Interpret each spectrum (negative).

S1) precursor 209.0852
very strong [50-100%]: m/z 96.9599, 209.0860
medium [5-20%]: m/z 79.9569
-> Likely inorganic or metal-containing ion. Observed at 10.4 min. Collision energy 40.

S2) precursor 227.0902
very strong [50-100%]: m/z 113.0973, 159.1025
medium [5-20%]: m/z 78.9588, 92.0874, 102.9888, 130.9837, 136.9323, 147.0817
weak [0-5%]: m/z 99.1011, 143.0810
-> Ion formula probably C9H16NaO5-. This ion alone may not settle the call. Observed at 10.3 min. Collision energy 40.
Peak formulas, by exact mass: 159.1025: C8H15O3-; 113.0973: C7H13O-

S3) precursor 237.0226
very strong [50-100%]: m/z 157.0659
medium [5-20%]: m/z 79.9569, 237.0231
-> Likely formula C11H10O4S ([M-H]-, ion C11H9O4S-). Class: Naphthalenes. Observed at 10.3 min. Collision energy 40.
Peak formulas, by exact mass: 237.0231: precursor; 157.0659: C11H9O-
Possible structures for C11H10O4S [M-H]- (probability): 4-hydroxy-3-methylnaphthalene-1-sulfonic acid, Cc1cc(S(=O)(=O)O)c2ccccc2c1O (8%); 4-hydroxy-5-methylnaphthalene-1-sulfonic acid, Cc1cccc2c(S(=O)(=O)O)ccc(O)c12 (6%); 5-hydroxy-6-methylnaphthalene-1-sulfonic acid, Cc1ccc2c(S(=O)(=O)O)cccc2c1O (6%); not listed (80%)

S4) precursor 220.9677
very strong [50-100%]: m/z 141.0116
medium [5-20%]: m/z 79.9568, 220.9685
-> Losses from the precursor: SO3 to 141.0116. Tentative formulas, best first: C7H6ClO4S- 0.36. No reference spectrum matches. Observed at 10.0 min. Collision energy 40.

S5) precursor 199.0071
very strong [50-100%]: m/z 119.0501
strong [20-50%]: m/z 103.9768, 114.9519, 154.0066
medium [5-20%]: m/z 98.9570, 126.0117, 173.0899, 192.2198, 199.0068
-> Likely formula C8H8O4S ([M-H]-, ion C8H7O4S-). Some main peaks are unassigned, so the spectrum may be mixed. The spectrum may be mixed. Observed at 10.5 min. Collision energy 40.

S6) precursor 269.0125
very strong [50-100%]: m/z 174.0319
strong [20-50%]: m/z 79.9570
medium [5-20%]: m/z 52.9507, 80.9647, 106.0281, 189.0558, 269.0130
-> Ion formula probably C11H9O6S-. Observed at 10.5 min. Collision energy 40.
Peak formulas, by exact mass: 269.0130: precursor; 189.0558: C11H9O3-; 174.0319: C10H6O3-•; 80.9647: HO3S-

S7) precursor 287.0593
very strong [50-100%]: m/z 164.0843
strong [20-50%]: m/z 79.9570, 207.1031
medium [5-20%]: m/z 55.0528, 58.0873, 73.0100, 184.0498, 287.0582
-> Losses from the precursor: SO3 to 207.1031. Tentative formulas, best first: C12H15O6S- 0.35. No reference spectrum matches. Observed at 10.1 min. Collision energy 40.

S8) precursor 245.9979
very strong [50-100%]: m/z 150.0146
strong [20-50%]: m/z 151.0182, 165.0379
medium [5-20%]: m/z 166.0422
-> Likely formula C9H10O4S2 ([M-H]-, ion C9H9O4S2-). Class: Organic sulfuric acids and derivatives. What was isolated is the M+1 isotope of that ion. Observed at 10.3 min. Collision energy 40.

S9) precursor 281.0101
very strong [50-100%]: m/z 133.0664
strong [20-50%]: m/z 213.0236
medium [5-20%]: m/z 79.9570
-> Likely formula C9H10O4S ([M-H+HCOONa]-, ion C10H10NaO6S-). Class: Organic sulfuric acids and derivatives. This ion alone may not settle the call. Observed at 10.1 min. Collision energy 40.
Peak formulas, by exact mass: 213.0236: C9H9O4S-; 133.0664: C9H9O-

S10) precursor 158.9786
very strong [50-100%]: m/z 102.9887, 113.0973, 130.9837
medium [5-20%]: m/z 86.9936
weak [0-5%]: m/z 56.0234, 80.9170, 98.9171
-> Reads as magnesium adduct ion (MgC3H3O6-). The spectrum may be mixed. Observed at 10.4 min. Collision energy 40.

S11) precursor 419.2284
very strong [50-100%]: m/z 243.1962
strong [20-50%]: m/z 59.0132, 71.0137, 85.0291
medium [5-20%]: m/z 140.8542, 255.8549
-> Ion formula probably C20H35O9-. Observed at 10.2 min. Collision energy 40.
Peak formulas, by exact mass: 243.1962: C14H27O3-; 85.0291: C4H5O2-; 71.0137: C3H3O2-; 59.0132: C2H3O2-

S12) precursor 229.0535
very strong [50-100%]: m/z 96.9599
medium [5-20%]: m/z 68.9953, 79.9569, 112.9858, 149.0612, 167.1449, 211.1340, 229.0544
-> Tentative formulas, best first: C10H13O4S- 0.45. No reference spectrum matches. Observed at 10.0 min. Collision energy 40.

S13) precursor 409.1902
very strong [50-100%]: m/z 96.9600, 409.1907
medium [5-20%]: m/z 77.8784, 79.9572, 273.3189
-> Likely formula C18H34O8S ([M-H]-, ion C18H33O8S-). Class: Fatty Acyls. A better scan would help confirm this. Observed at 10.2 min. Collision energy 40.
Peak formulas, by exact mass: 409.1907: precursor; 96.9600: HO4S-
Possible structures for C18H34O8S [M-H]- (probability): CCCCCC(O)C(C=CC(O)CCCCCCCC(=O)O)OS(=O)(=O)O (in silico) (8%); CCCCCC(OS(=O)(=O)O)C(O)C=CC(O)CCCCCCCC(=O)O (in silico) (5%); CCCCCC(O)C=CC(O)C(CCCCCCCC(=O)O)OS(=O)(=O)O (in silico) (4%); not listed (83%)

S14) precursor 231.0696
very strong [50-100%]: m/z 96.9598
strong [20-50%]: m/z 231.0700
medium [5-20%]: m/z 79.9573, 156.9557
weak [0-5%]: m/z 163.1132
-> Likely formula C10H16O4S ([M-H]-, ion C10H15O4S-). Observed at 10.2 min. Collision energy 40.
Peak formulas, by exact mass: 231.0700: precursor; 96.9598: HO4S-
Possible structures for C10H16O4S [M-H]- (probability): [(3Z,6Z)-deca-3,6,9-trienyl] hydrogen sulfate, C=CCC=CCC=CCCOS(=O)(=O)O (27%); not listed (73%)

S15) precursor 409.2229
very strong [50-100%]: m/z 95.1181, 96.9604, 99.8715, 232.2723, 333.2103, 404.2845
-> Ion formula probably C22H33O7-. Some main peaks are unassigned, so the spectrum may be mixed. Observed at 10.3 min. Collision energy 40.

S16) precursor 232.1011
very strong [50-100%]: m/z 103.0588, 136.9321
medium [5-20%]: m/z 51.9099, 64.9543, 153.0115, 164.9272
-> Likely formula C10H19NO3S ([M-H]-, ion C10H18NO3S-). Some main peaks are unassigned, so the spectrum may be mixed. Observed at 10.1 min. Collision energy 40.

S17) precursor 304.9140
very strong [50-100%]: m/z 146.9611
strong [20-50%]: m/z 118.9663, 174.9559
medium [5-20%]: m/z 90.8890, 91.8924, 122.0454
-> Likely inorganic or metal-containing ion. Observed at 10.3 min. Collision energy 40.

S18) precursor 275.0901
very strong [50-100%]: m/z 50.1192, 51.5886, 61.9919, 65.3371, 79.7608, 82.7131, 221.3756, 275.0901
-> The ion is C13H16NaO5-. This ion alone may not settle the call. Some main peaks are unassigned, so the spectrum may be mixed. Observed at 10.5 min. Collision energy 40.

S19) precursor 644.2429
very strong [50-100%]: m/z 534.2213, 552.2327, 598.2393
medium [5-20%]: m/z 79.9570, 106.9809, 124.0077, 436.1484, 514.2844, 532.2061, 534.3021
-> Losses from the precursor: CH2O2 to 598.2393. Tentative formulas, best first: C35H38N3O7S- 0.09. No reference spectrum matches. Observed at 10.0 min. Collision energy 40.

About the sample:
Organism: Canis lupus familiaris
Instrument: Thermo Q Exactive Orbitrap
Preparation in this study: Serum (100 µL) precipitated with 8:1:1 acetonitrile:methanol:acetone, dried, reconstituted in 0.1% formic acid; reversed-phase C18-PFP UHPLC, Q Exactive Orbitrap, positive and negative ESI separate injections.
Material: serum
This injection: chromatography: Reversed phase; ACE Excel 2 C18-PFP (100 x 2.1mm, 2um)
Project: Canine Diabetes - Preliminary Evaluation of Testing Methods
